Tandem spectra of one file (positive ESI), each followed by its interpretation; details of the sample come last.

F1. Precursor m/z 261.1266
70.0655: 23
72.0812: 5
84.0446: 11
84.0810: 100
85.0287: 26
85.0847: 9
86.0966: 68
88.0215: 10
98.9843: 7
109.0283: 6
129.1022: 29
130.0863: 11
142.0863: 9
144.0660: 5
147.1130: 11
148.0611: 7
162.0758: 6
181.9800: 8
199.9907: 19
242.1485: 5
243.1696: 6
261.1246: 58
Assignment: Tentative formulas, best first: C11H21N2O3S+, score 0.72. Top candidate: [M+H]+ of C11H20N2O3S. If C11H21N2O3S+: main product ions: 147.1130 C6H15N2O2+, 144.0660 C6H10NO3+, 142.0863 C7H12NO2+, 130.0863 C6H12NO2+, 129.1022 C6H13N2O+, 109.0283 C6H5O2+, 88.0215 C3H6NS+, 86.0966 C5H12N+, 85.0287 C4H5O2+, 84.0810 C5H10N+, 84.0446 C4H6NO+, 72.0812 C4H10N+, 70.0655 C4H8N+. tR 0.5 min.

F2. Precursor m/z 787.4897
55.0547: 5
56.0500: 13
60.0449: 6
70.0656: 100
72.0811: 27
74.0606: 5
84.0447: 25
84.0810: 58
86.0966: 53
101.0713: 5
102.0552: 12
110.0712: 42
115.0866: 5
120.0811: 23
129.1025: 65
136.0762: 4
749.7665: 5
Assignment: Fragments with one fitting formula: 129.1025 C6H13N2O+, 120.0811 C8H10N+, 110.0712 C5H8N3+, 102.0552 C4H8NO2+, 86.0966 C5H12N+, 84.0810 C5H10N+, 84.0447 C4H6NO+, 74.0606 C3H8NO+, 72.0811 C4H10N+, 70.0656 C4H8N+, 60.0449 C2H6NO+, 56.0500 C3H6N+, 55.0547 C4H7+. Commonly read as 120.0811 (phenylalanine immonium), 110.0712 (histidine immonium), 86.0966 (leucine or isoleucine immonium), though other structures fit. tR 3.4 min.

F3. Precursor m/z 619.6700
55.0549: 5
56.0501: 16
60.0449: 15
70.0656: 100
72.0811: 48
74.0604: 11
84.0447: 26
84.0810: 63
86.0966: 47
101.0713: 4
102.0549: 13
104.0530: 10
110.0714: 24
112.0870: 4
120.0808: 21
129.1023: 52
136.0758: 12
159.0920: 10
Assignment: Fragments with one fitting formula: 159.0920 C10H11N2+, 136.0758 C8H10NO+, 129.1023 C6H13N2O+, 120.0808 C8H10N+, 110.0714 C5H8N3+, 102.0549 C4H8NO2+, 86.0966 C5H12N+, 84.0810 C5H10N+, 84.0447 C4H6NO+, 74.0604 C3H8NO+, 72.0811 C4H10N+, 70.0656 C4H8N+, 60.0449 C2H6NO+, 56.0501 C3H6N+. Commonly read as 120.0808 (phenylalanine immonium), 110.0714 (histidine immonium), 86.0966 (leucine or isoleucine immonium), though other structures fit. tR 3.4 min.

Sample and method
Species: Mus musculus
Mass spectrometer: Q Exactive
Study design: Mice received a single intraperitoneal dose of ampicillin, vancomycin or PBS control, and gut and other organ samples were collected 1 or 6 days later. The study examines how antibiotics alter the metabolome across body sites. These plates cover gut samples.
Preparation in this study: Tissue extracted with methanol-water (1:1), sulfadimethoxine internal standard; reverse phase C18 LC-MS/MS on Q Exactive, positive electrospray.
Extract: methanol-water (1:1)
Method: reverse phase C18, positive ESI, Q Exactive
Dataset: ABX 3D Mouse Plates 1-16
